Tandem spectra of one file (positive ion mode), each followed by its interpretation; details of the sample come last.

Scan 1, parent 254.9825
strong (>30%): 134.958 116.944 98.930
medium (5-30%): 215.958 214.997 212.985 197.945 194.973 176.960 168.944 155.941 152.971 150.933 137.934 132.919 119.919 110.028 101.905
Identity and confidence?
Reads as inorganic or metal-containing ion. (p = 0.80). Observed at 3.4 min.

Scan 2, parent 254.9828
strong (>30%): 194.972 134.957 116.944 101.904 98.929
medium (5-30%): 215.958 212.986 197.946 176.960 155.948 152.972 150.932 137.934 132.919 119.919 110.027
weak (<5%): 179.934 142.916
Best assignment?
Reads as inorganic or metal-containing ion. (p = 0.80). Observed at 3.5 min.

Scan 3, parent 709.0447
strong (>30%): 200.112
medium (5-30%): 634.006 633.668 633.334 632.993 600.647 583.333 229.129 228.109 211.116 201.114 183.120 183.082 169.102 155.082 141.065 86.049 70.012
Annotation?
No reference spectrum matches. Formula: undetermined. Observed at 3.6 min.

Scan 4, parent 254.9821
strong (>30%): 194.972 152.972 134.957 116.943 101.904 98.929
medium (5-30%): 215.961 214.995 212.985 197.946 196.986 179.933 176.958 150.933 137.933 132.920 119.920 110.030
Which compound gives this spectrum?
Reads as inorganic or metal-containing ion. (p = 0.80). Observed at 3.5 min.

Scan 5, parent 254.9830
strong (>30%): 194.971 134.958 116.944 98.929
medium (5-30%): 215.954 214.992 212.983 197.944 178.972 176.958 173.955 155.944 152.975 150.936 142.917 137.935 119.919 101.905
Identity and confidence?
Reads as inorganic or metal-containing ion. (p = 0.80). Observed at 3.5 min.

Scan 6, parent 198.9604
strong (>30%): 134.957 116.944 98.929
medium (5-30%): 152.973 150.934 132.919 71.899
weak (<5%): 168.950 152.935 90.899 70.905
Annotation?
Reads as inorganic or metal-containing ion. (p = 0.80). Observed at 4.1 min.

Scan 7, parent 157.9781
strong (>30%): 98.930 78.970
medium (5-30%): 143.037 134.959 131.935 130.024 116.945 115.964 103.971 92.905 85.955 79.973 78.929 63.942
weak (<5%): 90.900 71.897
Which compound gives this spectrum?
Reads as inorganic or metal-containing ion. (p = 0.80). Observed at 3.9 min.

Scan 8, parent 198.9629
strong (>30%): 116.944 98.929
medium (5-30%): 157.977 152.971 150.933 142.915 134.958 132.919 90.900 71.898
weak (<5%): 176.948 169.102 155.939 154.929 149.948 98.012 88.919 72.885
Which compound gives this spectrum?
Reads as inorganic or metal-containing ion. (p = 0.80). Observed at 4.2 min.

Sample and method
Sample origin: Bifidobacterium longum subsp. infantis
MS platform: impact HD
Study design: Human gut bacteria were grown anaerobically in diluted BHI supplemented with coffee extract or a chemical mixture to study microbial biotransformation. Cultures of four species are compared with uninoculated medium controls and unsupplemented cultures.
Time: 48 h
Extract: 50% methanol-water
Medium: diluted BHI
Treatment: coffee extract
Strain: ATCC 15697
Setting: anaerobic
Project: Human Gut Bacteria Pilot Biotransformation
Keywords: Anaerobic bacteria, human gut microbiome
